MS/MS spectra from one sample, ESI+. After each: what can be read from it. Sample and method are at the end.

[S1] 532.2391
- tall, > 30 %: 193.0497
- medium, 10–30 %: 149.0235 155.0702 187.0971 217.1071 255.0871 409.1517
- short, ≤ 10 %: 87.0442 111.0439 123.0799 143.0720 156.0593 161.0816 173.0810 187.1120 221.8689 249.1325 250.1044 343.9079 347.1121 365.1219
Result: Tentative composition C24H38NO12+. Confidence 0.57. Elutes at 8.2 min.
Peak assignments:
- m/z 87.0442 C4H7O2+
- m/z 111.0439 C6H7O2+
- m/z 149.0235 C8H5O3+
- m/z 155.0702 C8H11O3+
- m/z 161.0816 C7H13O4+
- m/z 187.0971 C9H15O4+
- m/z 187.1120 C13H15O+
- m/z 193.0497 C10H9O4+
- m/z 217.1071 C10H17O5+
- m/z 255.0871 C12H15O6+

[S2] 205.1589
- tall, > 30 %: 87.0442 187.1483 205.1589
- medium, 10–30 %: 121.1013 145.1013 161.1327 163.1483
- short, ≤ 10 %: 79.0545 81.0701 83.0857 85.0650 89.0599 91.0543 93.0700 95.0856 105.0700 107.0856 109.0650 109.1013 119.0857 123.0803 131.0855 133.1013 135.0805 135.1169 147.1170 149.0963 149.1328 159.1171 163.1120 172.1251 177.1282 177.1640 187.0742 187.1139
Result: Composition C14H21O+; not identified further. Confidence 1.00. Elutes at 7.4 min.
Peak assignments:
- m/z 93.0700 C7H9+
- m/z 95.0856 C7H11+
- m/z 105.0700 C8H9+
- m/z 107.0856 C8H11+ (C6H10O lost)
- m/z 109.1013 C8H13+ (C6H8O lost)
- m/z 119.0857 C9H11+ (C5H10O lost)
- m/z 121.1013 C9H13+ (C5H8O lost)
- m/z 133.1013 C10H13+ (C4H8O lost)
- m/z 135.0805 C9H11O+ (C5H10 lost)
- m/z 135.1169 C10H15+ (C4H6O lost)
- m/z 145.1013 C11H13+ (C3H8O lost)
- m/z 147.1170 C11H15+ (C3H6O lost)
- m/z 159.1171 C12H15+ (C2H6O lost)
- m/z 161.1327 C12H17+ (C2H4O lost)
- m/z 163.1120 C11H15O+ (C3H6 lost)
- m/z 163.1483 C12H19+ (C2H2O lost)
- m/z 177.1640 C13H21+ (CO lost)
- m/z 187.1483 C14H19+ (H2O lost)
- m/z 205.1589 C14H21O+ (precursor)

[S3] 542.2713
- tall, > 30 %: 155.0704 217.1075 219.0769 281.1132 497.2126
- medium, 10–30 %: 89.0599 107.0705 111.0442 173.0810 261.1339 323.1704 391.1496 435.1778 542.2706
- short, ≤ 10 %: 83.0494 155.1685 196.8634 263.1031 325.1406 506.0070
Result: Ranked ion formulas (unconfirmed): C25H40N3O10+ (score 0.26, explains 86%). Precursor loses C2H7N to 497.2126. By mass alone: 173.0810 C8H13O4+, 155.0704 C8H11O3+, 111.0442 C6H7O2+, 107.0705 C4H11O3+, 89.0599 C4H9O2+, 83.0494 C5H7O+. Often a marker: 89.0599 (polyethylene glycol unit); isomers are possible. Elutes at 7.4 min.

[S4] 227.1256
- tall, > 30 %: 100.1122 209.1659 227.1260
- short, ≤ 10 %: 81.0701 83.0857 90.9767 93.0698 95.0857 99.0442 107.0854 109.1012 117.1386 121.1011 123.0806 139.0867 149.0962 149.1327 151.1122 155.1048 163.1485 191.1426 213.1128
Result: Tentative composition C10H20NaO4+. This spectrum alone may not be enough to confirm it. Much of the strong signal is not assigned to this ion. Elutes at 7.7 min.

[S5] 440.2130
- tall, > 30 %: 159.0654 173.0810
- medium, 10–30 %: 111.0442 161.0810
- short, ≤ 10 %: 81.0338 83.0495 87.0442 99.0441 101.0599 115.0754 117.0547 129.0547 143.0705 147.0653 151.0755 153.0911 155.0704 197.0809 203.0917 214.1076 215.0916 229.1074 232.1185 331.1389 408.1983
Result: Ranked ion formulas (unconfirmed): C18H34NO11+ (score 0.90, explains 100%). Top candidate: [M+NH4]+ of C18H30O11. Assuming C18H34NO11+: main product ions: 331.1389 C15H23O8+, 232.1185 C10H18NO5+, 215.0916 C10H15O5+, 203.0917 C9H15O5+, 197.0809 C10H13O4+, 173.0810 C8H13O4+, 161.0810 C7H13O4+, 159.0654 C7H11O4+, 155.0704 C8H11O3+, 147.0653 C6H11O4+, 143.0705 C7H11O3+, 129.0547 C6H9O3+, 117.0547 C5H9O3+, 111.0442 C6H7O2+, 101.0599 C5H9O2+, 87.0442 C4H7O2+. Elutes at 6.6 min.

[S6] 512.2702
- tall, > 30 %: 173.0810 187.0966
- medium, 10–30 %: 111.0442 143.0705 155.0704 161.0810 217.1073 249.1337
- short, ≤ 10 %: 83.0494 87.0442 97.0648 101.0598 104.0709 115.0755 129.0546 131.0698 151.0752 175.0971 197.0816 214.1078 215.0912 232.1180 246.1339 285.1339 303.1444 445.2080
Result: Tentative composition C22H42NO12+. Confidence 0.84. Elutes at 7.5 min.
Peak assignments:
- m/z 111.0442 C6H7O2+
- m/z 129.0546 C6H9O3+
- m/z 143.0705 C7H11O3+
- m/z 155.0704 C8H11O3+
- m/z 161.0810 C7H13O4+
- m/z 173.0810 C8H13O4+
- m/z 187.0966 C9H15O4+
- m/z 217.1073 C10H17O5+
- m/z 232.1180 C10H18NO5+
- m/z 249.1337 C11H21O6+
- m/z 303.1444 C14H23O7+

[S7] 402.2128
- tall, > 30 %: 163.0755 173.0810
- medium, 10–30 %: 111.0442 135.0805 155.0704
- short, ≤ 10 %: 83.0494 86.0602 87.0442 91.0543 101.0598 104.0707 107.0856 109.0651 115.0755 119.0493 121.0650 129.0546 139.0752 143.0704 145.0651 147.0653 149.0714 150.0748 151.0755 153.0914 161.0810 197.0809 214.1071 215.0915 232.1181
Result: Tentative composition C19H32NO8+. Confidence 0.81. Elutes at 8.4 min.
Peak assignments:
- m/z 87.0442 C4H7O2+
- m/z 101.0598 C5H9O2+
- m/z 111.0442 C6H7O2+
- m/z 129.0546 C6H9O3+
- m/z 135.0805 C9H11O+
- m/z 143.0704 C7H11O3+
- m/z 155.0704 C8H11O3+
- m/z 161.0810 C7H13O4+
- m/z 163.0755 C10H11O2+
- m/z 173.0810 C8H13O4+
- m/z 197.0809 C10H13O4+
- m/z 232.1181 C10H18NO5+

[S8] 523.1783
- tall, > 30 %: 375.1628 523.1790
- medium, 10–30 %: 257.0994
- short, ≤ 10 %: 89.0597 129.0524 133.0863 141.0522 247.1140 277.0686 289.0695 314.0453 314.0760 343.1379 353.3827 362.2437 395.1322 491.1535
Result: Ranked ion formulas (unconfirmed): C23H32NaO12+ (score 0.48, explains 89%). Precursor loses CH4O to 491.1535. Elutes at 6.9 min.

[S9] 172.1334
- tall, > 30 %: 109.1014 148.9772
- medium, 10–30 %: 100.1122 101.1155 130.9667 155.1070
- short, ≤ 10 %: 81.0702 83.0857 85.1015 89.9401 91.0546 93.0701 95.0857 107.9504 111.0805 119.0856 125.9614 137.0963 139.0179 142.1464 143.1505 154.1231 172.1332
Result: C9H18NO2+; most likely C9H14O2 as [M+NH4]+. No structure assigned. Confidence 0.86. Elutes at 7.4 min.
Peak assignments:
- m/z 81.0702 C6H9+ (C3H9NO2 lost)
- m/z 83.0857 C6H11+ (C3H7NO2 lost)
- m/z 93.0701 C7H9+ (C2H9NO2 lost)
- m/z 95.0857 C7H11+ (C2H7NO2 lost)
- m/z 109.1014 C8H13+ (CH5NO2 lost)
- m/z 119.0856 C9H11+ (2 H2O + NH3 lost)
- m/z 137.0963 C9H13O+ (H2O + NH3 lost)
- m/z 155.1070 C9H15O2+ (NH3 lost)
- m/z 172.1332 C9H18NO2+ (precursor)

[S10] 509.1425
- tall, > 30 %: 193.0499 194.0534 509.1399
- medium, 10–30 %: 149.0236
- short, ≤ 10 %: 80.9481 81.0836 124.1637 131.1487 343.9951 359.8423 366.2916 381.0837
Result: Tentative composition C22H30KO11+. Another ion of the same compound would help confirm this. Confidence 0.70. Elutes at 6.9 min.
Peak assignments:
- m/z 149.0236 C8H5O3+
- m/z 193.0499 C10H9O4+
- m/z 509.1399 C22H30KO11+ (precursor)

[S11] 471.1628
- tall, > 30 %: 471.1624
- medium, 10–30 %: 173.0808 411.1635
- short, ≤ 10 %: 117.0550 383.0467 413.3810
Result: Tentative composition C20H32KO10+. Another ion of the same compound would help confirm this. Elutes at 7.6 min.

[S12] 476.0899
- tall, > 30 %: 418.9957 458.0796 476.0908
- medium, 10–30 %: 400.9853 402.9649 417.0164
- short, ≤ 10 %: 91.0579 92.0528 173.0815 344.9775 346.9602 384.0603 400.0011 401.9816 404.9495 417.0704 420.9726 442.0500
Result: Precursor loses H2O to 458.0796, C3H9N to 417.0164. Elutes at 8.3 min.

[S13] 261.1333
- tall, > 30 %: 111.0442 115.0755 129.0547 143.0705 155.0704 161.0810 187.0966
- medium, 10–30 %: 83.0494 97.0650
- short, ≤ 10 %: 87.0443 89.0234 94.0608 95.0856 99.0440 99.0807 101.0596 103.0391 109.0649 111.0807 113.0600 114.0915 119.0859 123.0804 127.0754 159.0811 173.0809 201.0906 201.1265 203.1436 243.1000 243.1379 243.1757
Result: C12H21O6+; most likely C12H20O6 as [M+H]+. No structure assigned. Confidence 0.83. Elutes at 6.8 min.
Peak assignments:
- m/z 83.0494 C5H7O+
- m/z 87.0443 C4H7O2+
- m/z 97.0650 C6H9O+
- m/z 99.0807 C6H11O+
- m/z 101.0596 C5H9O2+
- m/z 111.0442 C6H7O2+
- m/z 115.0755 C6H11O2+
- m/z 127.0754 C7H11O2+
- m/z 129.0547 C6H9O3+
- m/z 143.0705 C7H11O3+
- m/z 155.0704 C8H11O3+
- m/z 161.0810 C7H13O4+
- m/z 187.0966 C9H15O4+ (C3H6O2 lost)

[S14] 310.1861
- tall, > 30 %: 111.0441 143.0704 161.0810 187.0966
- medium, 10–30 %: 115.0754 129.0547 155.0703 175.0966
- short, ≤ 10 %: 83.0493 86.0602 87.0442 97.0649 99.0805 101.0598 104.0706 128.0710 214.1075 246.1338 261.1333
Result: Tentative composition C13H28NO7+. Confidence 0.64. Elutes at 6.8 min.
Peak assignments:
- m/z 83.0493 C5H7O+
- m/z 87.0442 C4H7O2+
- m/z 97.0649 C6H9O+
- m/z 111.0441 C6H7O2+
- m/z 115.0754 C6H11O2+
- m/z 129.0547 C6H9O3+
- m/z 143.0704 C7H11O3+
- m/z 155.0703 C8H11O3+
- m/z 161.0810 C7H13O4+
- m/z 175.0966 C8H15O4+
- m/z 246.1338 C11H20NO5+ (C2H8O2 lost)

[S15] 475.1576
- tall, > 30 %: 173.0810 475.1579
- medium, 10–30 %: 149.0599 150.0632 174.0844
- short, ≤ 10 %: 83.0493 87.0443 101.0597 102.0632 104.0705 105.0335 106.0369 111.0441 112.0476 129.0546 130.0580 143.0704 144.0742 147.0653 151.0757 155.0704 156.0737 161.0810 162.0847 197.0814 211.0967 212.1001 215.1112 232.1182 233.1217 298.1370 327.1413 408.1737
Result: Tentative composition C22H28NaO10+. Confidence 0.60. Elutes at 8.3 min.
Peak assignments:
- m/z 101.0597 C5H9O2+
- m/z 105.0335 C7H5O+
- m/z 111.0441 C6H7O2+
- m/z 129.0546 C6H9O3+
- m/z 149.0599 C9H9O2+
- m/z 155.0704 C8H11O3+
- m/z 173.0810 C8H13O4+
- m/z 211.0967 C11H15O4+
- m/z 327.1413 C14H24NaO7+
- m/z 475.1579 C22H28NaO10+ (precursor)

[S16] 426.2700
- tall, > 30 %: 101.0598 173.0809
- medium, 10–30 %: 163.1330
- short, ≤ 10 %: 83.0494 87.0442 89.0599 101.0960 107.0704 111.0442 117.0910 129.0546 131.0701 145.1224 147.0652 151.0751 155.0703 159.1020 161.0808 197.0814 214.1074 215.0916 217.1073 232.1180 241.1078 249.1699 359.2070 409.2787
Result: Tentative composition C19H40NO9+. Confidence 0.65. Elutes at 8.1 min.
Peak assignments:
- m/z 89.0599 C4H9O2+
- m/z 101.0598 C5H9O2+
- m/z 107.0704 C4H11O3+
- m/z 111.0442 C6H7O2+
- m/z 155.0703 C8H11O3+
- m/z 163.1330 C8H19O3+
- m/z 173.0809 C8H13O4+
- m/z 232.1180 C10H18NO5+
- m/z 359.2070 C18H31O7+ (CH9NO2 lost)

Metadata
Source given for the study: environmental samples
Instrument: Q Exactive
Material: reef water dissolved organic matter
Setting: coral reef
Title: Moorea2021 Diel PearlJam Recharge
MassIVE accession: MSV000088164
